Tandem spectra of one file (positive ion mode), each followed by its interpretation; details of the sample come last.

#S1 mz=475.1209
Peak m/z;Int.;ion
475.121;1.000;C21H24NaO11+ (precursor)
385.092;0.129;C20H17O8+ loss of CH7NaO3
355.079;0.121;
457.111;0.097;C21H22NaO10+ loss of H2O
123.044;0.092;C7H7O2+
389.053;0.088;
165.054;0.053;C9H9O3+
285.028;0.044;
439.096;0.039;
377.052;0.038;
407.069;0.037;
371.043;0.034;
267.017;0.033;
458.114;0.033;
419.064;0.028;
353.029;0.026;
143.030;0.026;
139.039;0.024;C7H7O3+
347.043;0.022;
205.051;0.020;
381.099;0.019;
359.036;0.018;C15H12NaO9+ loss of C6H12O2
356.073;0.018;C15H16O10+•
390.061;0.017;
365.054;0.016;
378.049;0.016;
211.058;0.015;C8H12NaO5+
What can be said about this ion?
Tentatively Aspalathin, O=C(CCc1ccc(O)c(O)c1)c1c(O)cc(O)c(C2OC(CO)C(O)C(O)C2O)c1O or a related isomer (C21H24O11, [M+Na]+). Estimated probability 0.53. Retention time: 3.6 min.
Ranked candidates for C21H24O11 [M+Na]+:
- Aspalathin, O=C(CCc1ccc(O)c(O)c1)c1c(O)cc(O)c(C2OC(CO)C(O)C(O)C2O)c1O: 0.27
- O=C(Cc1ccc(O)c(O)c1)Cc1c(O)cc(O)c(C2OC(CO)C(O)C(O)C2O)c1O: 0.04
- epicatechin 8-C-beta-D-glucopyranoside, OCC1OC(c2c(O)cc(O)c3c2OC(c2ccc(O)c(O)c2)C(O)C3)C(O)C(O)C1O: 0.04
- Catechin 6-C-glucoside, OCC1OC(c2c(O)cc3c(c2O)CC(O)C(c2ccc(O)c(O)c2)O3)C(O)C(O)C1O: 0.04
- other: 0.61

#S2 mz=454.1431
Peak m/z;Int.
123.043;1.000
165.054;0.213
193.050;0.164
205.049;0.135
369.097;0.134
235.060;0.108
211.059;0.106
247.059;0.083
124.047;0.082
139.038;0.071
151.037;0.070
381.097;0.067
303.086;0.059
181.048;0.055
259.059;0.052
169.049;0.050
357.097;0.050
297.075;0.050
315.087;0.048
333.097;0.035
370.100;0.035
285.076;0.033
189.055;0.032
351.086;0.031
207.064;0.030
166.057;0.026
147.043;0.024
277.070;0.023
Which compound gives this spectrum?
Tentatively Aspalathin, O=C(CCc1ccc(O)c(O)c1)c1c(O)cc(O)c(C2OC(CO)C(O)C(O)C2O)c1O or a related isomer (C21H24O11, [M+H]+). What was isolated is the M+1 isotope of that ion. Estimated probability 0.61. Retention time: 3.6 min.

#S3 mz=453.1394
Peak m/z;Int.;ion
123.043;1.000;C7H7O2+
165.055;0.154;C9H9O3+
193.049;0.135;C10H9O4+
205.050;0.114;C11H9O4+
369.097;0.092;C20H17O7+ loss of CH8O4
235.060;0.084;C12H11O5+
124.047;0.079;
211.059;0.078;C10H11O5+
247.060;0.074;C13H11O5+
139.038;0.065;C7H7O3+
151.038;0.052;C8H7O3+
181.050;0.051;C9H9O4+
381.096;0.047;C21H17O7+ loss of H8O4
169.049;0.045;C8H9O4+
259.061;0.039;
315.087;0.036;
303.085;0.035;
189.054;0.032;
333.097;0.031;
297.077;0.030;
357.097;0.028;
147.044;0.026;
207.064;0.024;
331.079;0.024;
351.085;0.023;
285.076;0.021;
194.052;0.021;
370.102;0.021;
Which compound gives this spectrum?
Likely Aspalathin, O=C(CCc1ccc(O)c(O)c1)c1c(O)cc(O)c(C2OC(CO)C(O)C(O)C2O)c1O or a close isomer (C21H24O11, [M+H]+). Estimated probability 0.76. Retention time: 3.6 min.
Ranked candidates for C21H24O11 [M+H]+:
- Aspalathin, O=C(CCc1ccc(O)c(O)c1)c1c(O)cc(O)c(C2OC(CO)C(O)C(O)C2O)c1O: 0.21
- other: 0.79

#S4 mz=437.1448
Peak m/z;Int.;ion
107.049;1.000;C7H7O+
353.101;0.298;C20H17O6+ loss of CH8O4
181.050;0.231;C9H9O4+
193.049;0.229;C10H9O4+
235.059;0.221;C12H11O5+
211.060;0.220;C10H11O5+
247.059;0.197;C13H11O5+ loss of C8H14O5
341.103;0.113;C19H17O6+ loss of C2H8O4
317.100;0.104;C17H17O6+ loss of C4H8O4
287.091;0.092;C16H15O5+ loss of C5H10O5
151.037;0.089;
365.099;0.086;C21H17O6+ loss of H8O4
205.050;0.083;C11H9O4+
259.059;0.076;C14H11O5+ loss of C7H14O5
299.094;0.073;
108.052;0.069;
354.106;0.057;
277.076;0.054;
139.039;0.053;C7H7O3+
335.092;0.053;C20H15O5+ loss of CH10O5
207.065;0.052;C11H11O4+
169.049;0.034;
194.054;0.033;
236.061;0.033;
318.107;0.033;
123.042;0.029;
248.064;0.027;
212.066;0.027;
Annotation?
Likely Nothofagin, O=C(CCc1ccc(O)cc1)c1c(O)cc(O)c(C2OC(CO)C(O)C(O)C2O)c1O or a close isomer (C21H24O10, [M+H]+). Estimated probability 0.72. Retention time: 3.9 min.
Ranked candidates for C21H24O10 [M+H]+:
- Nothofagin, O=C(CCc1ccc(O)cc1)c1c(O)cc(O)c(C2OC(CO)C(O)C(O)C2O)c1O: 0.46
- Phloridzin, O=C(CCc1ccc(O)cc1)c1c(O)cc(O)cc1OC1OC(CO)C(O)C(O)C1O: 0.03
- other: 0.51

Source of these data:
Source given for the study: food metagenome
Mass spectrometer: maXis
Study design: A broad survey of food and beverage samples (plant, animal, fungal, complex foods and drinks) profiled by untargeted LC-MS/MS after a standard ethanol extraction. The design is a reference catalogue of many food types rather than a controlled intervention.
Sample metadata: food category: food_source_plant; extract: ethanol-water (19:1); method: C18 reverse phase UHPLC, ESI positive, Bruker maXis impact HD; setting: solid material, frozen; material: Tea_herbal
Dataset: GFOP - Food - Beverage - Data set 1
